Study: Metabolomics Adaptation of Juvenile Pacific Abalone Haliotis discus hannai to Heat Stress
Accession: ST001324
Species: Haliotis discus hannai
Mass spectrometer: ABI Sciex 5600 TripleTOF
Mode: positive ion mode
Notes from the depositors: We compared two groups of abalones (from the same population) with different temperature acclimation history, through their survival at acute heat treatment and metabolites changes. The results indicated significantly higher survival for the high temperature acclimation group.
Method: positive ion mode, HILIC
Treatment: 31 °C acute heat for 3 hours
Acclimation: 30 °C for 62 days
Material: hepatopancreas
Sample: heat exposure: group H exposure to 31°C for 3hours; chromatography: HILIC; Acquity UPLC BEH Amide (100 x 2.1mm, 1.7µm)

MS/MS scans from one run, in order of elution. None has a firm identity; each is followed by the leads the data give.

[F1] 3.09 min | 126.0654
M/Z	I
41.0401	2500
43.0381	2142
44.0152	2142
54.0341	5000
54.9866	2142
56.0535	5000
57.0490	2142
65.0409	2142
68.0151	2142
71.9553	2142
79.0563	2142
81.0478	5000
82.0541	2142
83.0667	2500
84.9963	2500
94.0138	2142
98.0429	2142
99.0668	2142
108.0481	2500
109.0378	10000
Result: Composition C5H8N3O+; not identified further. Some main peaks are unassigned, so the spectrum may be mixed.

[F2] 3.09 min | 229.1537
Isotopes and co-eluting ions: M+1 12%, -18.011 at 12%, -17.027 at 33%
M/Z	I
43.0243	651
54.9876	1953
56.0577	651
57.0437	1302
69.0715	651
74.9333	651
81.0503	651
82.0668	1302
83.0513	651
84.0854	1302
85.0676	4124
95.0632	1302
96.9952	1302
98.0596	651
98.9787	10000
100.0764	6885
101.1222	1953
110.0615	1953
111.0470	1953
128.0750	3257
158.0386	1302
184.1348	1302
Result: Tentative composition C11H21N2O3+. The call may need more than this one scan. Some main peaks are unassigned, so the spectrum may be mixed.

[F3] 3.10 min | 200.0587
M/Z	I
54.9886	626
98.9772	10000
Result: Tentative composition C5H14NO5S+. Another ion of the same compound would help confirm this. Confidence 0.75.

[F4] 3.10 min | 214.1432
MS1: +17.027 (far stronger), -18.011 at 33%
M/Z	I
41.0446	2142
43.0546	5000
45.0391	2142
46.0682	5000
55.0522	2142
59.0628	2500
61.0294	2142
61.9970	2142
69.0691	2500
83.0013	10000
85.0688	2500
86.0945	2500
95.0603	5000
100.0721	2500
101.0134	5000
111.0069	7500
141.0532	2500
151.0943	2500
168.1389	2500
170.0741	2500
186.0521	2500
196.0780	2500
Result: Tentative composition C11H20NO3+. Some main peaks are unassigned, so the spectrum may be mixed.

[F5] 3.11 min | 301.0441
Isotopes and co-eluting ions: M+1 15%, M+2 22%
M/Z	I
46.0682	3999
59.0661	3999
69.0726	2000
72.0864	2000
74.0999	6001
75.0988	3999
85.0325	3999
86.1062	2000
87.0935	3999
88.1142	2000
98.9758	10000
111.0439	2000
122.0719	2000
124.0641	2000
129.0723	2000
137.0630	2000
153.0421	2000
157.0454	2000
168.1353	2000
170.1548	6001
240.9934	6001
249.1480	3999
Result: Small ions: 88.1142 C5H14N+, 87.0935 C4H11N2+. No formula scored well. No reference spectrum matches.

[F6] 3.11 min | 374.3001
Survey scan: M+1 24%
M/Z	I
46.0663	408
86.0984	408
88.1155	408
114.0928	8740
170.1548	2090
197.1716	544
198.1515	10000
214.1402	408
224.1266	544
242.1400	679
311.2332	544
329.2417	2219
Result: Tentative composition C19H40N3O4+. Confidence 0.55.
Peak formulas, by exact mass: 311.2332 C17H31N2O3+ (C2H9NO lost) | 198.1515 C11H20NO2+ | 170.1548 C10H20NO+ | 114.0928 C6H12NO+ | 86.0984 C5H12N+ | 46.0663 C2H8N+

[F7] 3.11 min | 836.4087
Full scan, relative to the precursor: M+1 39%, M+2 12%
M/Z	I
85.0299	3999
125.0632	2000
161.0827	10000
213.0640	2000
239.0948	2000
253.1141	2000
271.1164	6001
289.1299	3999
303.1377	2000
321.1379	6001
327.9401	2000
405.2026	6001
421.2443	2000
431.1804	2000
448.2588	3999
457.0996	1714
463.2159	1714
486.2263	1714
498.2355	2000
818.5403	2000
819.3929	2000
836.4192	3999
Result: Precursor loses NH3 to 819.3929. Small ions: 85.0299 C4H5O2+. No formula scored well. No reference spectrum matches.

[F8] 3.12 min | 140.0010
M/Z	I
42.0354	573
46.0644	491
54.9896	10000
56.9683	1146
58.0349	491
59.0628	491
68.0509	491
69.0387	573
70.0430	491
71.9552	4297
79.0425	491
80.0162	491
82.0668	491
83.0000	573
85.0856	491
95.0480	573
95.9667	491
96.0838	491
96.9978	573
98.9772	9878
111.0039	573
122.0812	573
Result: Reads as inorganic or metal-containing ion. Confidence 0.80.

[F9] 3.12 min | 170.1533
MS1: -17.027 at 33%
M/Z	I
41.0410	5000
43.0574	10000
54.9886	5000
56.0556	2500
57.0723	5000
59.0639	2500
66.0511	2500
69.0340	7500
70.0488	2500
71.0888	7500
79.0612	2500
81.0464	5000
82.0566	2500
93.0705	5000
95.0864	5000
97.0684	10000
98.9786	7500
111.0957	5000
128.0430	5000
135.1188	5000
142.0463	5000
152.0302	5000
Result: Precursor loses H2O + NH3 to 135.1188. Small ions: 95.0864 C7H11+. No formula scored well. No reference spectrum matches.

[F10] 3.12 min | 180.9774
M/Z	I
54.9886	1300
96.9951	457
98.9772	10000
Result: Reads as inorganic or metal-containing ion. A better scan would help confirm this. Confidence 0.78.

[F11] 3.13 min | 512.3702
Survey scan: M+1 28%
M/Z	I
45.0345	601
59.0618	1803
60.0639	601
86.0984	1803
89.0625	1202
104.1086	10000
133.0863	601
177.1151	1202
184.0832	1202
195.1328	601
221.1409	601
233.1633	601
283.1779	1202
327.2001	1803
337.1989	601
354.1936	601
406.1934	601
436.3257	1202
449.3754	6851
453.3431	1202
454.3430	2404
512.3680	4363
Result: Tentative composition C25H55NO7P+. Confidence 0.58.
Candidates for C25H54NO7P [M+H]+, with the chance of each: 1-O-(2-methoxyhexadecyl)-glycerol-3-phosphocholine, CCCCCCCCCCCCCCC(COCC(O)COP(=O)([O-])OCC[N+](C)(C)C)OC: 0.38 | CCCCCCCCCCCCCCCC(C)(O)OCC(O)COP(=O)([O-])OCC[N+](C)(C)C: 0.04 | something else: 0.58
Peak formulas, by exact mass: 436.3257 C22H47NO5P+ (C3H8O2 lost) | 104.1086 C5H14NO+ | 86.0984 C5H12N+ | 45.0345 C2H5O+

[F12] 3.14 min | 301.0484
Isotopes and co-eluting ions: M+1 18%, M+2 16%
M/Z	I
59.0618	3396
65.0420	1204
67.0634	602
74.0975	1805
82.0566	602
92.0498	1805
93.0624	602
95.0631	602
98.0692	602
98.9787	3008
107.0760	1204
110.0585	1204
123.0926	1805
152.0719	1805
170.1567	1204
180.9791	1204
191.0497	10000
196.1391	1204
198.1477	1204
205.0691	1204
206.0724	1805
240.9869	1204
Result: Small ions: 74.0975 C4H12N+, 59.0618 C2H7N2+. No formula scored well. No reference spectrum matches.

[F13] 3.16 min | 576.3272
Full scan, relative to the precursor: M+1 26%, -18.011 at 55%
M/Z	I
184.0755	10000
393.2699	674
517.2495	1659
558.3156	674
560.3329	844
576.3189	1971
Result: Tentative composition C28H51NO9P+. Confidence 0.59.

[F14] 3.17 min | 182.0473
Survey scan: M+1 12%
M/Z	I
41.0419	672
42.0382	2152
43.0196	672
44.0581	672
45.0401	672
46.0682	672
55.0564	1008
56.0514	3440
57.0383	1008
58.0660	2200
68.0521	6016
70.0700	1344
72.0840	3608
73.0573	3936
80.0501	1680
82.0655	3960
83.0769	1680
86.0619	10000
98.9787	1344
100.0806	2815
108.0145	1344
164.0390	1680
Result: Tentatively 2-(2-oxopropylamino)ethanesulfonic acid, CC(=O)CNCCS(=O)(=O)O (C5H11NO4S, [M+H]+).

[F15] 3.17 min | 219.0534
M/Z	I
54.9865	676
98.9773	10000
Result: Reads as metal adduct ion. Confidence 0.60.

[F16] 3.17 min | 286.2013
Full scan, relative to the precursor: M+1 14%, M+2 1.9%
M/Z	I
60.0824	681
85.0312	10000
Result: Composition C15H28NO4+; not identified further. A better scan would help confirm this. Some main peaks are unassigned, so the spectrum may be mixed.

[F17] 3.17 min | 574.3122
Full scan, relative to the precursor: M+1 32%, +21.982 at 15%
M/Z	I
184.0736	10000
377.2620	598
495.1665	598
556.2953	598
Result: Tentative composition C28H49NO9P+. Confidence 0.59.
Candidates for C28H50NO10P [M+H-H2O]+, with the chance of each: 2-(prostaglandin E2)-glycero-3-phosphocholine, CCCCCC(O)C=CC1C(O)CC(=O)C1CC=CCCCC(=O)OC(CO)COP(=O)([O-])OCC[N+](C)(C)C: 0.15 | 2-(prostaglandin H2)-glycero-3-phosphocholine, CCCCCC(O)C=CC1C2CC(OO2)C1CC=CCCCC(=O)OC(CO)COP(=O)([O-])OCC[N+](C)(C)C: 0.15 | something else: 0.70
Peak formulas, by exact mass: 184.0736 C5H15NO4P+

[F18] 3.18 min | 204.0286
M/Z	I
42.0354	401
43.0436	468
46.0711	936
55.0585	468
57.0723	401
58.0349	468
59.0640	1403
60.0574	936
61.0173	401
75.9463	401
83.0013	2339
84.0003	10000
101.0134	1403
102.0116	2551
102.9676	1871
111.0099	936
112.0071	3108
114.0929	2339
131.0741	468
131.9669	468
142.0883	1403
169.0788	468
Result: Tentative composition C5H11NNaO4S+. Another ion of the same compound would help confirm this. Confidence 0.74.
Peak formulas, by exact mass: 112.0071 CH6NO3S+ (C4H5NaO lost) | 111.0099 C5H3O3+ (H8NNaOS lost) | 42.0354 C2H4N+

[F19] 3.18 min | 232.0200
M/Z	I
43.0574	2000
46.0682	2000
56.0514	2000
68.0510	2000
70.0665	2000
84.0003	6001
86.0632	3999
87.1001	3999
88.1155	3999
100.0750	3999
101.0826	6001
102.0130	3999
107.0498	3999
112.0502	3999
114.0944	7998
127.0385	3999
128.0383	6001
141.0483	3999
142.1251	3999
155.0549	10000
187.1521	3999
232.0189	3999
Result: No formula scored well. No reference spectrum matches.

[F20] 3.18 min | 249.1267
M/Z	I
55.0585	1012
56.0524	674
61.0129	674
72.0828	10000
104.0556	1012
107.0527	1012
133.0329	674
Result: [M+H]+ of C10H20N2O3S; probably CSCCC(NC(=O)C(N)C(C)C)C(=O)O or a near isomer. Class: Carboxylic acids and derivatives. Confidence 0.72.
Candidates for C10H20N2O3S [M+H]+, with the chance of each: CSCCC(NC(=O)C(N)C(C)C)C(=O)O: 0.72 | something else: 0.28
Peak formulas, by exact mass: 133.0329 C5H9O2S+ | 107.0527 C4H11OS+ | 72.0828 C4H10N+

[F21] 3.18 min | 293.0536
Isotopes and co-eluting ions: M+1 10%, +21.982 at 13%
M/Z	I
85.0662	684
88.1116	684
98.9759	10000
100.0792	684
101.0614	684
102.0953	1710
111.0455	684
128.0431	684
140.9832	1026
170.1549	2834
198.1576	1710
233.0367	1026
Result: Precursor loses C2H4O2 to 233.0367. Small ions: 88.1116 C5H14N+. No formula scored well. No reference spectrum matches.

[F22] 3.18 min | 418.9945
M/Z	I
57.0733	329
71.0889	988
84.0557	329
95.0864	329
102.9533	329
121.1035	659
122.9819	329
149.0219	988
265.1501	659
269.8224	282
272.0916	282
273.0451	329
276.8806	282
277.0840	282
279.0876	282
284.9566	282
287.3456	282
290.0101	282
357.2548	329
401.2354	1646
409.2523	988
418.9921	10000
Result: Small ions: 121.1035 C9H13+, 95.0864 C7H11+. No formula scored well. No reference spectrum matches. The spectrum may be mixed.
